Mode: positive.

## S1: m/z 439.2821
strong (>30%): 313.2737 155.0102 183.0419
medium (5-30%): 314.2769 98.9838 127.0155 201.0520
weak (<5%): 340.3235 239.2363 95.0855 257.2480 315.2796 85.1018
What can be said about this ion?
[M+H]+ of C21H43O7P; a weak lead is CCCCCCCCCCCCCCCC(=O)OCC(O)COP(=O)(O)OCC or something close to it. Likely class: Glycerophospholipids. It comes off at 7.8 min.
Structure candidates for C21H43O7P [M+H]+, most likely first: CCCCCCCCCCCCCCCC(=O)OCC(O)COP(=O)(O)OCC: 0.69; CCCCCCCCCCCCCCCC(=O)OCC(O)COP(=O)(OC)OC: 0.07; something else: 0.24
Peak formulas, by exact mass: 98.9838 H4O4P+; 127.0155 C2H8O4P+; 155.0102 C3H8O5P+; 183.0419 C5H12O5P+; 201.0520 C5H14O6P+; 313.2737 C19H37O3+

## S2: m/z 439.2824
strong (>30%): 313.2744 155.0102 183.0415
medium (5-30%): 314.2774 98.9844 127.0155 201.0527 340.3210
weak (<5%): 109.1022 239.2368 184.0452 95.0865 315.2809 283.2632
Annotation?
[M+H]+ of C21H43O7P; a weak lead is CCCCCCCCCCCCCCCC(=O)OCC(O)COP(=O)(O)OCC or something close to it. Likely class: Glycerophospholipids. It comes off at 7.8 min.
Structure candidates for C21H43O7P [M+H]+, most likely first: CCCCCCCCCCCCCCCC(=O)OCC(O)COP(=O)(O)OCC: 0.69; CCCCCCCCCCCCCCCC(=O)OCC(O)COP(=O)(OC)OC: 0.07; something else: 0.24
Peak formulas, by exact mass: 98.9844 H4O4P+; 127.0155 C2H8O4P+; 155.0102 C3H8O5P+; 183.0415 C5H12O5P+; 201.0527 C5H14O6P+; 313.2744 C19H37O3+

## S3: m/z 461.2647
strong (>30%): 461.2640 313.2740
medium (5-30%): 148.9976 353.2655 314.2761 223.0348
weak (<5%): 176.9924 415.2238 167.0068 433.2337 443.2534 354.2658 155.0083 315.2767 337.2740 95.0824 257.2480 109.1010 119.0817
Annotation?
[M+Na]+ of C21H43O7P; a weak lead is CCCCCCCCCCCCCCCC(=O)OCC(O)COP(=O)(O)OCC or something close to it. Likely class: Glycerophospholipids. It comes off at 7.8 min.
Structure candidates for C21H43O7P [M+Na]+, most likely first: CCCCCCCCCCCCCCCC(=O)OCC(O)COP(=O)(O)OCC: 0.67; something else: 0.33
Peak formulas, by exact mass: 109.1010 C8H13+; 148.9976 C2H7NaO4P+; 167.0068 C2H9NaO5P+; 176.9924 C3H7NaO5P+; 223.0348 C5H13NaO6P+; 257.2480 C16H33O2+; 313.2740 C19H37O3+; 353.2655 C19H38NaO4+; 433.2337 C19H39NaO7P+; 443.2534 C21H41NaO6P+; 461.2640 C21H43NaO7P+ (precursor)

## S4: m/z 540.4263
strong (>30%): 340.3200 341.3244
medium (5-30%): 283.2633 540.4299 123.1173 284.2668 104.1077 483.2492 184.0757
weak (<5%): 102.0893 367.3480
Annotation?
C31H58NO6+; most likely C31H57NO6 as [M+H]+. No structure assigned. Likely class: Fatty Acyls. It comes off at 8.0 min.
Structure candidates for C31H57NO6 [M+H]+, most likely first: CCCCCCCCCCCCCCCC(=O)OCCN1C(C)(C)CC(OC(=O)CCC(=O)O)CC1(C)C (in silico): 0.23; something else: 0.77
Peak formulas, by exact mass: 104.1077 C5H14NO+; 123.1173 C9H15+; 184.0757 C12H10NO+; 283.2633 C18H35O2+; 340.3200 C21H42NO2+; 540.4299 C31H58NO6+ (precursor)

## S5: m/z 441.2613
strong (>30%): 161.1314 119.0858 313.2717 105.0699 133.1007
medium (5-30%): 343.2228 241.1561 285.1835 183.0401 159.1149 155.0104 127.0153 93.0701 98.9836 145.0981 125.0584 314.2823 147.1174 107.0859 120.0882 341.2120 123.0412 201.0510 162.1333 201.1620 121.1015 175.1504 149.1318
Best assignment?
Ion formula probably C25H38NaO5+. Likely class: Prenol lipids. It comes off at 8.1 min.
Structure candidates for C25H38O5 [M+Na]+, most likely first: CC=C(C)C(=O)OC1C=C(C)CCC=C(C)CC(OC(=O)C(C)=CC)C1C(C)(C)O: 0.16; C=C(C(CC1OC1(C)C)OC(=O)C(C)=CC)C1CCC(C)CC1OC(=O)C(C)=CC: 0.11; C=C(C)C1CC2(C)C(C)CC(OC(=O)C(C)=CC)CC2C(OC(=O)C(C)=CC)C1O: 0.06; something else: 0.67
Peak formulas, by exact mass: 93.0701 C7H9+; 105.0699 C8H9+; 107.0859 C8H11+; 119.0858 C9H11+; 121.1015 C9H13+; 123.0412 C5H8NaO2+; 127.0153 C7H4NaO+; 133.1007 C10H13+; 147.1174 C11H15+; 149.1318 C11H17+; 161.1314 C12H17+; 201.0510 C10H10NaO3+; 241.1561 C15H22NaO+; 285.1835 C19H25O2+; 341.2120 C22H29O3+; 343.2228 C20H32NaO3+

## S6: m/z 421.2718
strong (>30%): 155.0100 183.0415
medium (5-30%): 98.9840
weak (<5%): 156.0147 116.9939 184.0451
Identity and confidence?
Ion formula probably C21H42O6P+. It comes off at 7.8 min.
Peak formulas, by exact mass: 98.9840 H4O4P+; 155.0100 C3H8O5P+; 183.0415 C5H12O5P+

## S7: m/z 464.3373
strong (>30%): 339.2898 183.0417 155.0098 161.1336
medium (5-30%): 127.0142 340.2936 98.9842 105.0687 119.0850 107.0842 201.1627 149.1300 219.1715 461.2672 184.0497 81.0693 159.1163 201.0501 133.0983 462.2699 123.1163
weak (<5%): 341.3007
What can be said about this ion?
Ion formula probably C27H46NO5+. It comes off at 8.1 min.

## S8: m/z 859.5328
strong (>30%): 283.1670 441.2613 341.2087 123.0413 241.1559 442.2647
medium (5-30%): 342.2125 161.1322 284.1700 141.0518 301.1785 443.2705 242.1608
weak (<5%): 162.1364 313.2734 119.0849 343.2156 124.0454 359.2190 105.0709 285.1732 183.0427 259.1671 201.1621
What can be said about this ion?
Ion formula probably C50H76NaO10+. Likely class: Prenol lipids. It comes off at 7.9 min.
Peak formulas, by exact mass: 123.0413 C5H8NaO2+; 141.0518 C5H10NaO3+; 161.1322 C12H17+; 241.1559 C15H22NaO+; 283.1670 C17H24NaO2+; 301.1785 C19H25O3+; 341.2087 C20H30NaO3+

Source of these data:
Source given for the study: food metagenome
MS platform: maXis
Sample metadata: material: Carrot_juice; method: C18 RP-UHPLC, positive mode, maXis Impact; extract: ethanol
Project: GFOP - Food - Plate8 normalLQ
